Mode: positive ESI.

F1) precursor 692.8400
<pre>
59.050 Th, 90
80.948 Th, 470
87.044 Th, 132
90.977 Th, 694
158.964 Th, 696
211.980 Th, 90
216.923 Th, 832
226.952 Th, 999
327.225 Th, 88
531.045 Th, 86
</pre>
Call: Likely inorganic or metal-containing ion. Observed at 294 s.

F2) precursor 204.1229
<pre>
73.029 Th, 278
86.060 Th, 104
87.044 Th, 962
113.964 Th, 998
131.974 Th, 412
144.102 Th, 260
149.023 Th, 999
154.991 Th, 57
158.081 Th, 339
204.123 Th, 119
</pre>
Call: Ion formula probably C9H18NO4+. Much of the strong signal is not assigned to this ion. Observed at 295 s.

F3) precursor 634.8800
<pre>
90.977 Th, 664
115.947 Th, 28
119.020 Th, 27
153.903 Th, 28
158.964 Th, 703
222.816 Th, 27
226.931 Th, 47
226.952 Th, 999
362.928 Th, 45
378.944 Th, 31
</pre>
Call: Likely inorganic or metal-containing ion. Observed at 295 s.

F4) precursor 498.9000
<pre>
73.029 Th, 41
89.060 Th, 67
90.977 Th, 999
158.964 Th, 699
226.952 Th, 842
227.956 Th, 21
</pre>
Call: Probably not a sample metabolite as such: salt cluster ion, C7H3O10F6Na6+. Observed at 298 s.

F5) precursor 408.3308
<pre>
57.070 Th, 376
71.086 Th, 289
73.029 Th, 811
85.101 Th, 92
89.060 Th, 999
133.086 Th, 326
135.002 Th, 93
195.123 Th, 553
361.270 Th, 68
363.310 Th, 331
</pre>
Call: Tentatively 2-[2-[2-(2-dodecoxyethoxy)ethoxy]ethoxy]ethyl formate, CCCCCCCCCCCCOCCOCCOCCOCCOC=O or a related isomer (C21H42O6, [M+NH4]+). Likely class: Carboxylic acids and derivatives. Observed at 298 s.
Structure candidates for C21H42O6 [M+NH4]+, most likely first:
- 2-[2-[2-(2-dodecoxyethoxy)ethoxy]ethoxy]ethyl formate, CCCCCCCCCCCCOCCOCCOCCOCCOC=O 70%
- something else 30%
Annotated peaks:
- m/z 363.310 C20H43O5+
- m/z 195.123 C8H19O5+
- m/z 85.101 C6H13+
- m/z 73.029 C3H5O2+
- m/z 71.086 C5H11+
- m/z 57.070 C4H9+

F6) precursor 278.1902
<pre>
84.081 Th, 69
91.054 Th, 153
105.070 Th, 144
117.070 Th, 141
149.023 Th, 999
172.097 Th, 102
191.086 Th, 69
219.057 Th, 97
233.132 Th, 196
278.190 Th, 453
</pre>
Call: Composition C20H24N+; not identified further. Much of the strong signal is not assigned to this ion. Observed at 298 s.

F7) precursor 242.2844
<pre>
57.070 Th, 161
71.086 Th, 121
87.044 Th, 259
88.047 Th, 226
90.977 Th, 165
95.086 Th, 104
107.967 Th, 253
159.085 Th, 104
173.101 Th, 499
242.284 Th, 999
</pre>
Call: Composition C16H36N+; not identified further. Much of the strong signal is not assigned to this ion. Observed at 299 s.

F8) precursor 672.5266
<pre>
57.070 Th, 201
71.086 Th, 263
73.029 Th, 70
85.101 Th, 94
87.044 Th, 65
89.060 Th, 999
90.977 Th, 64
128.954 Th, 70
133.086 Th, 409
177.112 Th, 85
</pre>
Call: Tentatively CCCCCCCCCCCCCCOCCOCCOCCOCCOCCOCCOCCOCCOCCOCCO or a related isomer (C34H70O11, [M+NH4]+). Observed at 300 s.
Structure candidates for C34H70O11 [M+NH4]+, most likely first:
- CCCCCCCCCCCCCCOCCOCCOCCOCCOCCOCCOCCOCCOCCOCCO 59%
- something else 41%
Annotated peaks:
- m/z 177.112 C8H17O4+
- m/z 133.086 C6H13O3+
- m/z 89.060 C4H9O2+
- m/z 87.044 C4H7O2+
- m/z 85.101 C6H13+
- m/z 73.029 C3H5O2+
- m/z 71.086 C5H11+
- m/z 57.070 C4H9+

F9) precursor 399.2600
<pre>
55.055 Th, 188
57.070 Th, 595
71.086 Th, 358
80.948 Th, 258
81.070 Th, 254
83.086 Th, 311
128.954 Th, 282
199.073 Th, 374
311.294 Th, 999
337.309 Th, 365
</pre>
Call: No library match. No confident formula. Small ions: 83.086 C6H11+, 81.070 C6H9+, 71.086 C5H11+, 57.070 C4H9+, 55.055 C4H7+. Observed at 300 s.

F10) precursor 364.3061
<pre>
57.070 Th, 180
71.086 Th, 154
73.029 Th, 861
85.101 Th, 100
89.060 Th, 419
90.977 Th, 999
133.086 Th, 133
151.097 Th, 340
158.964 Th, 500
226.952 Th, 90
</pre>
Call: Composition C19H42NO5+; not identified further. Observed at 300 s.
Annotated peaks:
- m/z 151.097 C6H15O4+
- m/z 85.101 C6H13+
- m/z 73.029 C3H5O2+
- m/z 71.086 C5H11+
- m/z 57.070 C4H9+

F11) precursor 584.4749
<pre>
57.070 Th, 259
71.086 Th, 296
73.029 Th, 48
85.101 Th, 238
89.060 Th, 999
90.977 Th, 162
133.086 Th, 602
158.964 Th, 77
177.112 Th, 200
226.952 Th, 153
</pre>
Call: Tentatively CCCCCCCCCCCCCCOCCOCCOCCOCCOCCOCCOCCOCCO or a related isomer (C30H62O9, [M+NH4]+). Observed at 301 s.
Structure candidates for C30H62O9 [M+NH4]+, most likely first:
- CCCCCCCCCCCCCCOCCOCCOCCOCCOCCOCCOCCOCCO 59%
- something else 41%
Annotated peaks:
- m/z 177.112 C8H17O4+
- m/z 133.086 C6H13O3+
- m/z 89.060 C4H9O2+
- m/z 85.101 C6H13+
- m/z 73.029 C3H5O2+
- m/z 71.086 C5H11+
- m/z 57.070 C4H9+

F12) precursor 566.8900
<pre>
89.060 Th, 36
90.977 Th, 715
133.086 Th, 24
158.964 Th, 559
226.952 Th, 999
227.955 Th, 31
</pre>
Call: Likely inorganic or metal-containing ion. Observed at 302 s.

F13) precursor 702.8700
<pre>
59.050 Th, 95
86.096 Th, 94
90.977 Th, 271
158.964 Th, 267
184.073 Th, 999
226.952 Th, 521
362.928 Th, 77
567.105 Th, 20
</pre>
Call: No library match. No confident formula. Small ions: 86.096 C5H12N+, 59.050 C3H7O+. Observed at 302 s.

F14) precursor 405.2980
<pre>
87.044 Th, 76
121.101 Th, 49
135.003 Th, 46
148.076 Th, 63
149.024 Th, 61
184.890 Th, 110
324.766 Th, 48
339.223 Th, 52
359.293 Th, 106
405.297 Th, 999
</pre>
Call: Ion formula probably C25H41O4+. A better scan would help confirm this. Observed at 302 s.
Structure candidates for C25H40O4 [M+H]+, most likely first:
- CC(=O)OC1CCC2C3CCC4CC(C5(C)OCCO5)CCC4(C)C3CCC12C 13%
- CC1(C2CCC3C4CCC5CC(CC(=O)O)CCC5(C)C4CCC32C)OCCO1 3%
- something else 84%
Annotated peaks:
- m/z 405.297 C25H41O4+ (precursor)
- m/z 359.293 C24H39O2+
- m/z 149.024 C8H5O3+
- m/z 121.101 C9H13+
- m/z 87.044 C4H7O2+

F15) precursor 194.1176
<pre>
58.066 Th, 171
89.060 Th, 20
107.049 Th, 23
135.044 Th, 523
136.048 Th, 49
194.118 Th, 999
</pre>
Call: Tentatively (4-carboxyphenyl)methyl-trimethylazanium, C[N+](C)(C)Cc1ccc(C(=O)O)cc1 or a related isomer (C11H16NO2, [M]+). Observed at 303 s.
Structure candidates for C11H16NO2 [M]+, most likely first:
- (4-carboxyphenyl)methyl-trimethylazanium, C[N+](C)(C)Cc1ccc(C(=O)O)cc1 40%
- (3-carboxyphenyl)methyl-trimethylazanium, C[N+](C)(C)Cc1cccc(C(=O)O)c1 6%
- something else 54%
Annotated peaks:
- m/z 194.118 C11H16NO2+ (precursor)
- m/z 135.044 C8H7O2+
- m/z 107.049 C7H7O+
- m/z 58.066 C3H8N+

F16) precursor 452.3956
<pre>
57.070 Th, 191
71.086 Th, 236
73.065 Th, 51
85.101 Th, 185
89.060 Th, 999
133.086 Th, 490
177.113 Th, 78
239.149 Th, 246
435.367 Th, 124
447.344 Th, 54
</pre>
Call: Tentatively CCCCCCCCCCCCCCOCCOCCOCCOCCOCCO or a related isomer (C24H50O6, [M+NH4]+). Observed at 303 s.
Structure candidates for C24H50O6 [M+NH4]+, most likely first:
- CCCCCCCCCCCCCCOCCOCCOCCOCCOCCO 55%
- something else 45%
Annotated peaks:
- m/z 435.367 C24H51O6+
- m/z 239.149 C10H23O6+
- m/z 85.101 C6H13+
- m/z 73.065 C4H9O+
- m/z 71.086 C5H11+
- m/z 57.070 C4H9+

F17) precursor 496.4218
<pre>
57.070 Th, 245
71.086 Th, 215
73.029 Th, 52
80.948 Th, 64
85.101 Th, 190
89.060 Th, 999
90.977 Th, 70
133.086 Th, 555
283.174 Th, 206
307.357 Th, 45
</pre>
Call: Tentatively 3,6,9,12,15,18-Hexaoxadotriacontan-1-ol, CCCCCCCCCCCCCCOCCOCCOCCOCCOCCOCCO or a related isomer (C26H54O7, [M+NH4]+). Likely class: Organooxygen compounds. Observed at 304 s.
Structure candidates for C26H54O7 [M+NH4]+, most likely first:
- 3,6,9,12,15,18-Hexaoxadotriacontan-1-ol, CCCCCCCCCCCCCCOCCOCCOCCOCCOCCOCCO 58%
- something else 42%
Annotated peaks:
- m/z 283.174 C12H27O7+
- m/z 85.101 C6H13+
- m/z 73.029 C3H5O2+
- m/z 71.086 C5H11+
- m/z 57.070 C4H9+

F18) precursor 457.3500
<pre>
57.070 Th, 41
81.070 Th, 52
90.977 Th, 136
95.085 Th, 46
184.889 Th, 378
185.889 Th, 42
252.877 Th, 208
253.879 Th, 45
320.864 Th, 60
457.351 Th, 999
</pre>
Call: Composition C24H50NaO6+; not identified further. Another ion of the same compound would help confirm this. Observed at 304 s.

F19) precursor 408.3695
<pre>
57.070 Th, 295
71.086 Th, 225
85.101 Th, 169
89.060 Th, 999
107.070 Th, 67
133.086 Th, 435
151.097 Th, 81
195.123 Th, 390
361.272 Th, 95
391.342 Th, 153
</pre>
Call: Tentatively 2-[2-[2-(2-tetradecoxyethoxy)ethoxy]ethoxy]ethanol, CCCCCCCCCCCCCCOCCOCCOCCOCCO or a related isomer (C22H46O5, [M+NH4]+). Observed at 304 s.
Structure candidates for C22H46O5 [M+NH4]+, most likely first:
- 2-[2-[2-(2-tetradecoxyethoxy)ethoxy]ethoxy]ethanol, CCCCCCCCCCCCCCOCCOCCOCCOCCO 69%
- something else 31%
Annotated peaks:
- m/z 391.342 C22H47O5+
- m/z 195.123 C8H19O5+
- m/z 151.097 C6H15O4+
- m/z 107.070 C4H11O3+
- m/z 85.101 C6H13+
- m/z 71.086 C5H11+
- m/z 57.070 C4H9+

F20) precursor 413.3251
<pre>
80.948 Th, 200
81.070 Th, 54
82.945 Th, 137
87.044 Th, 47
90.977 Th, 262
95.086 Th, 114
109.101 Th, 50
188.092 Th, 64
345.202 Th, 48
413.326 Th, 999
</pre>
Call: Ion formula probably C22H46NaO5+. Another ion of the same compound would help confirm this. Observed at 305 s.

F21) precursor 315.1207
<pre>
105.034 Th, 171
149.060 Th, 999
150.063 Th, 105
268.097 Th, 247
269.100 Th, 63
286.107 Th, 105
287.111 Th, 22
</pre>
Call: Ion formula probably C18H19O5+. Another ion of the same compound would help confirm this. Observed at 305 s.
Annotated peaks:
- m/z 149.060 C9H9O2+
- m/z 105.034 C7H5O+

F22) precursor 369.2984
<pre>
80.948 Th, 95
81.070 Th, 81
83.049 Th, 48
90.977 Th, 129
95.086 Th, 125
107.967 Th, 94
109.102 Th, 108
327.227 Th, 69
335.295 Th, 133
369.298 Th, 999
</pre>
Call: Ion formula probably C22H41O4+. A better scan would help confirm this. Observed at 305 s.
Annotated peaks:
- m/z 369.298 C22H41O4+ (precursor)
- m/z 109.102 C8H13+
- m/z 95.086 C7H11+
- m/z 83.049 C5H7O+
- m/z 81.070 C6H9+

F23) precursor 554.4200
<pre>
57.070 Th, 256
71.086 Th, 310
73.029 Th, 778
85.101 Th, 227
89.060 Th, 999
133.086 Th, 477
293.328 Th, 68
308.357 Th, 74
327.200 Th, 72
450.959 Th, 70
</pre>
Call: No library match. No confident formula. Small ions: 89.060 C4H9O2+, 85.101 C6H13+, 73.029 C3H5O2+, 71.086 C5H11+, 57.070 C4H9+. Observed at 306 s.

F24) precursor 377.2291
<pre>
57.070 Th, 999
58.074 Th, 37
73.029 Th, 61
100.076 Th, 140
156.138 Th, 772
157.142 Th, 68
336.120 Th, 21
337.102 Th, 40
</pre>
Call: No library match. Tentative formulas, best first: C17H33N2O7+ (score 0.17, explains 74%). Small ions: 73.029 C3H5O2+, 57.070 C4H9+. Observed at 306 s.

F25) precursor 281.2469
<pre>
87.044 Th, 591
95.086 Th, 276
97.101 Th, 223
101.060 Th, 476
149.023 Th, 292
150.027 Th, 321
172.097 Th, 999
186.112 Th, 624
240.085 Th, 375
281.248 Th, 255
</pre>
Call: Ion formula probably C18H33O2+. Another ion of the same compound would help confirm this. Observed at 308 s.
Annotated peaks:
- m/z 281.248 C18H33O2+ (precursor)
- m/z 101.060 C5H9O2+
- m/z 97.101 C7H13+
- m/z 95.086 C7H11+
- m/z 87.044 C4H7O2+

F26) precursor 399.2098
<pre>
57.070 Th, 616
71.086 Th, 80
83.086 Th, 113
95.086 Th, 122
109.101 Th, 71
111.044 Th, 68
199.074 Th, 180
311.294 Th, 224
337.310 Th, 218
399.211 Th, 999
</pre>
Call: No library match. No confident formula. Small ions: 109.101 C8H13+, 95.086 C7H11+, 83.086 C6H11+, 71.086 C5H11+, 57.070 C4H9+. Observed at 308 s.

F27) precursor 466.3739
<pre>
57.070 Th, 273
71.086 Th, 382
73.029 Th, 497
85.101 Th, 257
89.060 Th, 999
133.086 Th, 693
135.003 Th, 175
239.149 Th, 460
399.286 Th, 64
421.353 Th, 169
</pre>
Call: C24H52NO7+; most likely C24H48O7 as [M+NH4]+. No structure assigned. A better scan would help confirm this. Observed at 308 s.
Structure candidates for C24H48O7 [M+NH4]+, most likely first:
- CCCCCCCCCCCCCC(=O)OCCOCCOCCOCCOCCO 31%
- something else 69%
Annotated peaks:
- m/z 421.353 C23H49O6+
- m/z 239.149 C10H23O6+
- m/z 85.101 C6H13+
- m/z 73.029 C3H5O2+
- m/z 71.086 C5H11+
- m/z 57.070 C4H9+

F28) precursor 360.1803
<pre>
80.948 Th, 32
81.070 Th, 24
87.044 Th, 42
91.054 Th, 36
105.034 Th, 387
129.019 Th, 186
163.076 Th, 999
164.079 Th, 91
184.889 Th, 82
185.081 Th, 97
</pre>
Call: Tentatively Di(propylene glycol) dibenzoate, CC(COCC(C)OC(=O)c1ccccc1)OC(=O)c1ccccc1 (C20H22O5, [M+NH4]+). Likely class: Benzene and substituted derivatives. Observed at 309 s.
Structure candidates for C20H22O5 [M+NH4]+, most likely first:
- Di(propylene glycol) dibenzoate, CC(COCC(C)OC(=O)c1ccccc1)OC(=O)c1ccccc1 61%
- 2-(2-benzoyloxypropoxy)propyl benzoate, CC(COC(=O)c1ccccc1)OCC(C)OC(=O)c1ccccc1 14%
- 2-(1-benzoyloxypropan-2-yloxy)propyl benzoate, CC(COC(=O)c1ccccc1)OC(C)COC(=O)c1ccccc1 6%
- 3-(3-benzoyloxypropoxy)propyl benzoate, O=C(OCCCOCCCOC(=O)c1ccccc1)c1ccccc1 4%
- something else 15%
Annotated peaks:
- m/z 185.081 C9H13O4+
- m/z 163.076 C10H11O2+
- m/z 129.019 C5H5O4+
- m/z 105.034 C7H5O+
- m/z 87.044 C4H7O2+

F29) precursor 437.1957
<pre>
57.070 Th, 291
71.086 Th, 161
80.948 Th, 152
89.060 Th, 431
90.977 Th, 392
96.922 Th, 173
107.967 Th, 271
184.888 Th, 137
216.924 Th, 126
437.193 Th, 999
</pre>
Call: Ion formula probably C26H29O6+. Possibly formed in the source. Observed at 310 s.

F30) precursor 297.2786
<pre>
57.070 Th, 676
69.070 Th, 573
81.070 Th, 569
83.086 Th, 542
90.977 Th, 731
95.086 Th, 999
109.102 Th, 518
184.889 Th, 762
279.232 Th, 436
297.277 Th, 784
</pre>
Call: C19H37O2+; most likely C19H36O2 as [M+H]+. No structure assigned. Observed at 311 s.
Annotated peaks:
- m/z 297.277 C19H37O2+ (precursor)
- m/z 109.102 C8H13+
- m/z 95.086 C7H11+
- m/z 83.086 C6H11+
- m/z 81.070 C6H9+
- m/z 69.070 C5H9+
- m/z 57.070 C4H9+

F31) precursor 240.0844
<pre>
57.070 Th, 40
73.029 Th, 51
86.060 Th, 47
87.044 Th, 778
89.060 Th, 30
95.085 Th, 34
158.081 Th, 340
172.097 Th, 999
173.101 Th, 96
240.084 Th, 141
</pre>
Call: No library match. No confident formula. Small ions: 87.044 C4H7O2+, 73.029 C3H5O2+. Observed at 311 s.

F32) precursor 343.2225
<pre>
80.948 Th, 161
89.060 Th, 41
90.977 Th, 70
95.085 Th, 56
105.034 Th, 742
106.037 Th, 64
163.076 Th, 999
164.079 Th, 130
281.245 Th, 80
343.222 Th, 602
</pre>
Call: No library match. Tentative formulas, best first: C17H31N2O5+ (score 0.23, explains 72%). Small ions: 95.085 C7H11+. Observed at 311 s.

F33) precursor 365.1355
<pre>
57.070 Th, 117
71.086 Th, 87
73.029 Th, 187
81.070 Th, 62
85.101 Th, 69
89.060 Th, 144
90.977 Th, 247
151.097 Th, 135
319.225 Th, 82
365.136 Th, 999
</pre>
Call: Ion formula probably C20H22NaO5+. Another ion of the same compound would help confirm this. Observed at 312 s.
Annotated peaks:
- m/z 365.136 C20H22NaO5+ (precursor)
- m/z 151.097 C6H15O4+
- m/z 85.101 C6H13+
- m/z 81.070 C6H9+
- m/z 73.029 C3H5O2+
- m/z 71.086 C5H11+
- m/z 57.070 C4H9+

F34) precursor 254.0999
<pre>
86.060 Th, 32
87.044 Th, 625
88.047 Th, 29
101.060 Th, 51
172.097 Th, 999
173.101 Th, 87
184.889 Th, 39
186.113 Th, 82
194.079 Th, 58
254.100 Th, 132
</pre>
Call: Tentatively 2-[acetyl(2-acetyloxyethyl)amino]ethyl acetate, CC(=O)OCCN(CCOC(C)=O)C(C)=O (C10H17NO5, [M+Na]+). Observed at 312 s.
Structure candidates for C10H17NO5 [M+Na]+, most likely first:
- 2-[acetyl(2-acetyloxyethyl)amino]ethyl acetate, CC(=O)OCCN(CCOC(C)=O)C(C)=O 65%
- something else 35%
Annotated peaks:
- m/z 254.100 C10H17NNaO5+ (precursor)
- m/z 194.079 C8H13NNaO3+
- m/z 186.113 C9H16NO3+
- m/z 172.097 C8H14NO3+
- m/z 101.060 C5H9O2+
- m/z 87.044 C4H7O2+

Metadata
Source: Homo sapiens
MS platform: Q Exactive
Study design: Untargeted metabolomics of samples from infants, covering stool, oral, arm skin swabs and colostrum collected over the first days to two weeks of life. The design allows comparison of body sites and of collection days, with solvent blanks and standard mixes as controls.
Sample metadata: run type: standard; method: C18 reverse phase, positive ESI, Q Exactive; extract: ethanol-water (9:1)
MassIVE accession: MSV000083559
